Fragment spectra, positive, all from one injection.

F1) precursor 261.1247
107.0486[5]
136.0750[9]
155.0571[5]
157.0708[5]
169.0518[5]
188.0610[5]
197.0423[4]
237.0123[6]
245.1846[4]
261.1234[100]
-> Ion formula C14H17N2O3+; adduct and structure open. This scan alone may not settle the call. Retention time: 1.5 min.

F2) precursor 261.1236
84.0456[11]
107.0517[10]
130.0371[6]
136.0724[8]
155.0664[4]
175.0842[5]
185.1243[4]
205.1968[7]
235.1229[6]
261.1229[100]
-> Ion formula C14H17N2O3+; adduct and structure open. This scan alone may not settle the call. Retention time: 1.6 min.

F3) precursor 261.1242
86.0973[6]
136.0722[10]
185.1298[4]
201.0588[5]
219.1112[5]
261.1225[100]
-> Ion formula C14H17N2O3+; adduct and structure open. This scan alone may not settle the call. Retention time: 1.6 min.

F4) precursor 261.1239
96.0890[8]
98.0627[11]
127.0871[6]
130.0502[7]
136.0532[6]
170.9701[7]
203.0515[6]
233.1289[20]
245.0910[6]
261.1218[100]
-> [M+H]+ of C14H16N2O3; a weak lead is cyclo(tyrosyl-prolyl), O=C1NC(Cc2ccc(O)cc2)C(=O)N2CCCC12 or something close to it. Likely class: Carboxylic acids and derivatives. This scan alone may not settle the call. Retention time: 1.6 min.
Possible structures for C14H16N2O3 [M+H]+ (probability): cyclo(tyrosyl-prolyl), O=C1NC(Cc2ccc(O)cc2)C(=O)N2CCCC12, p=0.35; O=C1NC(C2CC2)C(=O)NC1Cc1ccc(O)cc1, p=0.03; none of these, p=0.62
Assigned peaks: m/z 261.1218 precursor; m/z 245.0910 C13H13N2O3+ (CH4 lost); m/z 233.1289 C13H17N2O2+ (CO lost); m/z 130.0502 C5H8NO3+ (C9H9N lost); m/z 127.0871 C6H11N2O+ (C8H6O2 lost)

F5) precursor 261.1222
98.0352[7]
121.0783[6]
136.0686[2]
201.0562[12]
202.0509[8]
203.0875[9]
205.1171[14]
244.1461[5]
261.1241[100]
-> Ion formula C14H17N2O3+; adduct and structure open. This scan alone may not settle the call. Retention time: 1.7 min.

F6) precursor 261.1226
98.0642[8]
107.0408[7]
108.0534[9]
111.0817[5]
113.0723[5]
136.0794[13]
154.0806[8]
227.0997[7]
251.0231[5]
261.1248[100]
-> Ion formula C14H17N2O3+; adduct and structure open. This scan alone may not settle the call. Retention time: 1.7 min.

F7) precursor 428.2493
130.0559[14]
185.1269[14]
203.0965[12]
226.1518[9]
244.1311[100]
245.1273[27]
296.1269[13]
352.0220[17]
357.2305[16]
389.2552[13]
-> Ion C19H34N5O6+, likely [M+H]+ of C19H33N5O6; structure open. Likely class: Polypeptides. This scan alone may not settle the call. Retention time: 1.8 min.
Possible structures for C19H33N5O6 [M+H]+ (probability): CCC(C)C(NC(=O)C(C)N)C(=O)N1CCCC1C(=O)NC(CCC(N)=O)C(=O)O (in silico), p=0.13; CC(C)CC(NC(=O)C(C)N)C(=O)N1CCCC1C(=O)NC(CCC(N)=O)C(=O)O (in silico), p=0.08; none of these, p=0.79
Assigned peaks: m/z 185.1269 C9H17N2O2+

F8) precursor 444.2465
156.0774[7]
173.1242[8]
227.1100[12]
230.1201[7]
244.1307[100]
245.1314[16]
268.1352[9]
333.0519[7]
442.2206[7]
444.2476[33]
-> Ion C19H34N5O7+, likely [M+H]+ of C19H33N5O7; structure open. This scan alone may not settle the call. Retention time: 1.8 min.
Possible structures for C19H33N5O7 [M+H]+ (probability): CCC(C)C(NC(=O)C(N)CO)C(=O)N1CCCC1C(=O)NC(CCC(N)=O)C(=O)O (in silico), p=0.07; CC(C)CC(NC(=O)C(N)CO)C(=O)N1CCCC1C(=O)NC(CCC(N)=O)C(=O)O (in silico), p=0.05; none of these, p=0.88

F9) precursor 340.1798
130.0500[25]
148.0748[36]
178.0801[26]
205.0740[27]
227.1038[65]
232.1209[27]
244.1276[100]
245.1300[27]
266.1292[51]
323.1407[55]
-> Ion formula probably C18H22N5O2+. This scan alone may not settle the call. Retention time: 1.8 min.

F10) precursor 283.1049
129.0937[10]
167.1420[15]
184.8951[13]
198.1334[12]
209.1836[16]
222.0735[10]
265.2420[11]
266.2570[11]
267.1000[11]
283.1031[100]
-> Ion formula C14H16N2NaO3+; adduct and structure open. This ion alone may not settle the call. Retention time: 1.9 min.

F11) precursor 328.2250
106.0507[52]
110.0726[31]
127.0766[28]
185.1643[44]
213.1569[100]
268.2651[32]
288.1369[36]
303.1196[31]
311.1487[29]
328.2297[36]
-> Ion formula probably C16H30N3O4+. This scan alone may not settle the call. Retention time: 2.0 min.

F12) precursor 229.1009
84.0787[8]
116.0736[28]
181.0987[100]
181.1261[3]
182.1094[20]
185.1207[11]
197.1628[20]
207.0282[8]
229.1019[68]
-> Ion formula C10H17N2O2S+; adduct and structure open. This scan alone may not settle the call. Retention time: 2.1 min.

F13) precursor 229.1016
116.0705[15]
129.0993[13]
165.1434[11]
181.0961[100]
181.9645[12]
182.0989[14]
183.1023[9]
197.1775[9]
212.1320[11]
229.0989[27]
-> [M+H]+ of C10H16N2O2S; a weak lead is cyclo(methionylpropyl), CSCCC1NC(=O)C2CCCN2C1=O or something close to it. Likely class: Carboxylic acids and derivatives. This scan alone may not settle the call. Retention time: 2.1 min.
Possible structures for C10H16N2O2S [M+H]+ (probability): cyclo(methionylpropyl), CSCCC1NC(=O)C2CCCN2C1=O, p=0.58; none of these, p=0.42
Assigned peaks: m/z 229.0989 precursor; m/z 181.0961 C9H13N2O2+ (CH4S lost); m/z 116.0705 C5H10NO2+ (C5H7NS lost)

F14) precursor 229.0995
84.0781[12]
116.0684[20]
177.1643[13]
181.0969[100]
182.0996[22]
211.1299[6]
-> Ion C10H17N2O2S+, likely [M+H]+ of C10H16N2O2S; structure open. Likely class: Carboxylic acids and derivatives. Retention time: 2.1 min.
Possible structures for C10H16N2O2S [M+H]+ (probability): cyclo(methionylpropyl), CSCCC1NC(=O)C2CCCN2C1=O, p=0.46; none of these, p=0.54
Assigned peaks: m/z 181.0969 C9H13N2O2+ (CH4S lost); m/z 116.0684 C5H10NO2+ (C5H7NS lost)

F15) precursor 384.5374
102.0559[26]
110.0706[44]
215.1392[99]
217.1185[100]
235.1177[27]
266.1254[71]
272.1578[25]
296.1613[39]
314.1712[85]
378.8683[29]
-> By mass alone: 102.0559 C4H8NO2+. No formula scored well. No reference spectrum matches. Retention time: 2.1 min.

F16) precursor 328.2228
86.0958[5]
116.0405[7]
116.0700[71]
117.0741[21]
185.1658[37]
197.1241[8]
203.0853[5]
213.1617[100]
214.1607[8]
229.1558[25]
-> Ion C16H30N3O4+, likely [M+H]+ of C16H29N3O4; structure open. This scan alone may not settle the call. Retention time: 2.2 min.
Possible structures for C16H29N3O4 [M+H]+ (probability): Val-Leu-Pro, CC(C)CC(NC(=O)C(N)C(C)C)C(=O)N1CCCC1C(=O)O, p=0.17; Leu-Val-Pro, CC(C)CC(N)C(=O)NC(C(=O)N1CCCC1C(=O)O)C(C)C, p=0.15; Ile-Val-Pro, CCC(C)C(N)C(=O)NC(C(=O)N1CCCC1C(=O)O)C(C)C, p=0.14; Val-Ile-Pro, CCC(C)C(NC(=O)C(N)C(C)C)C(=O)N1CCCC1C(=O)O, p=0.07; none of these, p=0.47
Assigned peaks: m/z 185.1658 C10H21N2O+ (C6H9NO3 lost); m/z 116.0700 C5H10NO2+; m/z 86.0958 C5H12N+

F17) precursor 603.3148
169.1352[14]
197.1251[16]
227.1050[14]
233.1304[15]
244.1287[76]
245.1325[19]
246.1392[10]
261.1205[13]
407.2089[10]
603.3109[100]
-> Ion formula probably C29H43N6O8+. Retention time: 2.3 min.
Possible structures for C29H42N6O8 [M+H]+ (probability): CC(C)C(N)C(=O)N1CCCC1C(=O)NC(Cc1ccc(O)cc1)C(=O)N1CCCC1C(=O)NC(CCC(N)=O)C(=O)O, p=0.35; none of these, p=0.65
Assigned peaks: m/z 603.3109 precursor; m/z 244.1287 C10H18N3O4+; m/z 233.1304 C18H17+; m/z 197.1251 C5H17N4O4+

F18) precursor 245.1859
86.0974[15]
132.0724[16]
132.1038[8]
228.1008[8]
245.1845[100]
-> Ion formula probably C12H25N2O3+. Retention time: 2.3 min.

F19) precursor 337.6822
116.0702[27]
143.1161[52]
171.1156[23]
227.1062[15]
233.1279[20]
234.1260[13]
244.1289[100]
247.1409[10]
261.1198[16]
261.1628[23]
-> By mass alone: 116.0702 C5H10NO2+. No formula scored well. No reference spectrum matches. Retention time: 2.3 min.

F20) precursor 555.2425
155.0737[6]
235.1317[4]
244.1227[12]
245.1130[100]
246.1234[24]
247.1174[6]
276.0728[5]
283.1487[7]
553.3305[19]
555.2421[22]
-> Ion C28H35N4O8+, likely [M+H]+ of C28H34N4O8; structure open. This scan alone may not settle the call. Retention time: 2.4 min.
Possible structures for C28H34N4O8 [M+H]+ (probability): NC(Cc1ccccc1)C(=O)NC(Cc1ccc(O)cc1)C(=O)N1CCCC1C(=O)NC(CCC(=O)O)C(=O)O (in silico), p=0.18; none of these, p=0.82
Assigned peaks: m/z 555.2421 precursor; m/z 246.1234 C13H16N3O2+; m/z 245.1130 C10H17N2O5+; m/z 235.1317 C14H19O3+

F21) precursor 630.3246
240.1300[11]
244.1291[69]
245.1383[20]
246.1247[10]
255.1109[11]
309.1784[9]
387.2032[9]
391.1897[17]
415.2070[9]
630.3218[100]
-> Ion C30H44N7O8+, likely [M+H]+ of C30H43N7O8; structure open. This scan alone may not settle the call. Retention time: 2.4 min.
Possible structures for C30H43N7O8 [M+H]+ (probability): NCCCCC(NC(=O)C1CCC(=O)N1)C(=O)NC(Cc1ccccc1)C(=O)N1CCCC1C(=O)NC(CCC(N)=O)C(=O)O (in silico), p=0.17; none of these, p=0.83
Assigned peaks: m/z 630.3218 precursor; m/z 255.1109 C15H15N2O2+; m/z 240.1300 C6H18N5O5+

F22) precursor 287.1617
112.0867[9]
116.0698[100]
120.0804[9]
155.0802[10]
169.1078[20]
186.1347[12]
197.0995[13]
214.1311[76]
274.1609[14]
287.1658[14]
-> Ion formula probably C13H23N2O5+. This scan alone may not settle the call. Retention time: 2.4 min.
Assigned peaks: m/z 155.0802 C7H11N2O2+ (C6H12O3 lost); m/z 120.0804 C8H10N+ (C5H13NO5 lost); m/z 116.0698 C5H10NO2+ (C8H13NO3 lost)

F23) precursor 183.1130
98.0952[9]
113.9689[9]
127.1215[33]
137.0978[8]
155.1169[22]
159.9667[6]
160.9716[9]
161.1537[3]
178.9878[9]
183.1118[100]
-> Ion C9H15N2O2+, likely [M+H]+ of C9H14N2O2; structure open. Likely class: Carboxylic acids and derivatives. Retention time: 2.4 min.
Possible structures for C9H14N2O2 [M+H]+ (probability): CC1(C)CC2C(=O)NCC(=O)N2C1, p=0.27; CCC1CC2C(=O)NCC(=O)N2C1, p=0.12; 1-(2-ethylcyclopropyl)piperazine-2,5-dione, CCC1CC1N1CC(=O)NCC1=O, p=0.08; none of these, p=0.53
Assigned peaks: m/z 183.1118 precursor; m/z 155.1169 C8H15N2O+ (CO lost); m/z 127.1215 C7H15N2+ (C2O2 lost); m/z 98.0952 C6H12N+ (C3H3NO2 lost)

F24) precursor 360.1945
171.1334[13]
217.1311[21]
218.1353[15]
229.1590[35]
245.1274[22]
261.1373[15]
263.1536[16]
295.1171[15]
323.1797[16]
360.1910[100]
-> [M+H]+ of C19H25N3O4; a weak lead is Pro-Phe-Pro, O=C(NC(Cc1ccccc1)C(=O)N1CCCC1C(=O)O)C1CCCN1 or something close to it. Likely class: Polypeptides. This scan alone may not settle the call. Retention time: 2.4 min.
Possible structures for C19H25N3O4 [M+H]+ (probability): Pro-Phe-Pro, O=C(NC(Cc1ccccc1)C(=O)N1CCCC1C(=O)O)C1CCCN1, p=0.60; Phe-Pro-Pro, NC(Cc1ccccc1)C(=O)N1CCCC1C(=O)N1CCCC1C(=O)O, p=0.06; none of these, p=0.34
Assigned peaks: m/z 360.1910 precursor; m/z 263.1536 C18H19N2+ (CH7NO4 lost); m/z 261.1373 C18H17N2+ (CH9NO4 lost); m/z 245.1274 C14H17N2O2+ (C5H9NO2 lost); m/z 229.1590 C16H21O+ (C3H5N3O3 lost); m/z 217.1311 C13H17N2O+ (C6H9NO3 lost)

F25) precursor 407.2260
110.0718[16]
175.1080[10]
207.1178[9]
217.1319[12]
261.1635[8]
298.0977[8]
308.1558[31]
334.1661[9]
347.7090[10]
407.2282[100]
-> Ion C18H32N4NaO5+, likely [M+Na]+ of C18H32N4O5; structure open. Likely class: Polypeptides. This ion alone may not settle the call. Retention time: 2.4 min.
Assigned peaks: m/z 407.2282 precursor; m/z 207.1178 C16H15+; m/z 110.0718 C5H8N3+

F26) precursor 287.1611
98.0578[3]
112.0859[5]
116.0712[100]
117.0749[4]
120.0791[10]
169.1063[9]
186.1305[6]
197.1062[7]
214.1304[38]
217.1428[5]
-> Ion formula probably C13H23N2O5+. This scan alone may not settle the call. Retention time: 2.4 min.
Assigned peaks: m/z 217.1428 C11H21O4+ (C2H2N2O lost); m/z 197.1062 C13H13N2+ (H10O5 lost); m/z 120.0791 C8H10N+ (C5H13NO5 lost); m/z 116.0712 C5H10NO2+ (C8H13NO3 lost)

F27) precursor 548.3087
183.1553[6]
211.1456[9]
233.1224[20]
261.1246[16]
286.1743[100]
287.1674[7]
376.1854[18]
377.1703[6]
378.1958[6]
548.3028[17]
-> Ion C27H42N5O7+, likely [M+H]+ of C27H41N5O7; structure open. Likely class: Polypeptides. This scan alone may not settle the call. Retention time: 2.5 min.
Assigned peaks: m/z 548.3028 precursor; m/z 378.1958 C14H28N5O7+ (C13H14 lost); m/z 287.1674 C12H23N4O4+; m/z 286.1743 C13H24N3O4+; m/z 233.1224 C8H17N4O4+

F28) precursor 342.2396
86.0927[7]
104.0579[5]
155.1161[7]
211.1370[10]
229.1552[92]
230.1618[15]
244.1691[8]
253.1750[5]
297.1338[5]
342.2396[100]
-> Ion C17H32N3O4+, likely [M+H]+ of C17H31N3O4; structure open. Likely class: Carboxylic acids and derivatives. Retention time: 2.5 min.
Possible structures for C17H31N3O4 [M+H]+ (probability): diprotin A, CCC(C)C(N)C(=O)N1CCCC1C(=O)NC(C(=O)O)C(C)CC, p=0.20; CCC(C)C(N)C(=O)N1CCC(C(=O)NC(C(=O)O)C(C)C)CC1, p=0.08; none of these, p=0.72
Assigned peaks: m/z 342.2396 precursor; m/z 244.1691 C16H22NO+ (CH10N2O3 lost); m/z 155.1161 C8H15N2O+ (C9H17NO3 lost)

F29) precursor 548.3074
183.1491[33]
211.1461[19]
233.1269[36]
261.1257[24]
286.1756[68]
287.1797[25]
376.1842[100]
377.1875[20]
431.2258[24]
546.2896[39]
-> Ion C27H42N5O7+, likely [M+H]+ of C27H41N5O7; structure open. Likely class: Polypeptides. This scan alone may not settle the call. Retention time: 2.5 min.
Assigned peaks: m/z 431.2258 C22H31N4O5+ (C5H11NO2 lost); m/z 286.1756 C13H24N3O4+; m/z 261.1257 C19H17O+; m/z 233.1269 C13H17N2O2+; m/z 211.1461 C16H19+; m/z 183.1491 C10H19N2O+

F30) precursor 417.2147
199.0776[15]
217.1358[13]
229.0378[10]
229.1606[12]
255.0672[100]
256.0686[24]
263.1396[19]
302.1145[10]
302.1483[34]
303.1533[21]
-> Ion C21H29N4O5+, likely [M+H]+ of C21H28N4O5; structure open. Likely class: Polypeptides. This scan alone may not settle the call. Retention time: 2.6 min.
Possible structures for C21H28N4O5 [M+H]+ (probability): NCC(=O)N1CCCC1C(=O)NC(Cc1ccccc1)C(=O)N1CCCC1C(=O)O (in silico), p=0.13; none of these, p=0.87
Assigned peaks: m/z 302.1483 C16H20N3O3+ (C5H9NO2 lost)

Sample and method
Organism or sample type: Staphylococcus aureus
Acquired on: maXis
Material: bacterial isolate extract
Clinical group: atopic dermatitis
Extract: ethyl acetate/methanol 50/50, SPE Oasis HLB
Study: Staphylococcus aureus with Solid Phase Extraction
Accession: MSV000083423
